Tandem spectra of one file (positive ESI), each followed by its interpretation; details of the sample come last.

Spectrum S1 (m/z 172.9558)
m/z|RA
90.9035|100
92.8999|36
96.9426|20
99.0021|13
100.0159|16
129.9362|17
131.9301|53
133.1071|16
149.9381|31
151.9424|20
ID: Likely inorganic or metal-containing ion. Estimated probability 0.65. It comes off at 5.1 min.

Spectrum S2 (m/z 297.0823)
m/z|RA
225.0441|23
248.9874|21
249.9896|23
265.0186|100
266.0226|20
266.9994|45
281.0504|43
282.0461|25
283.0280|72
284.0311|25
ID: Likely siloxane background ion. A better scan would help confirm this. Estimated probability 0.93. It comes off at 6.0 min.

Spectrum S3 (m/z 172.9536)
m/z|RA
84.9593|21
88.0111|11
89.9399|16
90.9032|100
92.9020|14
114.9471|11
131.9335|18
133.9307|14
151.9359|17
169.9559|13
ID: Likely inorganic or metal-containing ion. Estimated probability 0.65. It comes off at 5.9 min.

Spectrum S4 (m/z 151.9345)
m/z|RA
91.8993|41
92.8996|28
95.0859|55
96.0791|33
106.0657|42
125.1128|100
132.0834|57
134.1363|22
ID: Unassigned. It comes off at 5.2 min.

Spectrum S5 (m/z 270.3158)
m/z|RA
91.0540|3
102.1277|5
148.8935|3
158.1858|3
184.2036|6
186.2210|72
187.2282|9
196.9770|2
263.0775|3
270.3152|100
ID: Composition C18H40N+; not identified further. Likely class: Organonitrogen compounds. A better scan would help confirm this. Estimated probability 0.98. It comes off at 5.2 min.
Annotated peaks: 270.3152 precursor; 186.2210 C12H28N+ (loss of C6H12); 102.1277 C6H16N+

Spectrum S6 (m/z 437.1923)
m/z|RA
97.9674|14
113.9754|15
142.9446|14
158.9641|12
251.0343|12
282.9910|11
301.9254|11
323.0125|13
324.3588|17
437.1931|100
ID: Ion formula probably C24H30NaO6+. A better scan would help confirm this. Much of the strong signal is not assigned to this ion. It comes off at 5.6 min.

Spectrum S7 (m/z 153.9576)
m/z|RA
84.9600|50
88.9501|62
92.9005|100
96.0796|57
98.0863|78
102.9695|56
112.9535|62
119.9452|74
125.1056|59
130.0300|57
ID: Likely inorganic or metal-containing ion. Estimated probability 0.65. It comes off at 5.6 min.

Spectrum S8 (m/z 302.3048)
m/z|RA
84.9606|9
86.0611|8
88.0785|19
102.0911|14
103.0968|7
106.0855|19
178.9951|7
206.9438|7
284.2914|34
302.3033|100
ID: Ion formula probably C18H40NO2+. It comes off at 5.1 min.

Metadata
MS platform: maXis
Study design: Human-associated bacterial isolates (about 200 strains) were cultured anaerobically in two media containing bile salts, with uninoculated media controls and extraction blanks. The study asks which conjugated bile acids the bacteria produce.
Sample metadata: run type: blank; method: polar C18 reverse phase, positive ESI, maXis Q-ToF
Study: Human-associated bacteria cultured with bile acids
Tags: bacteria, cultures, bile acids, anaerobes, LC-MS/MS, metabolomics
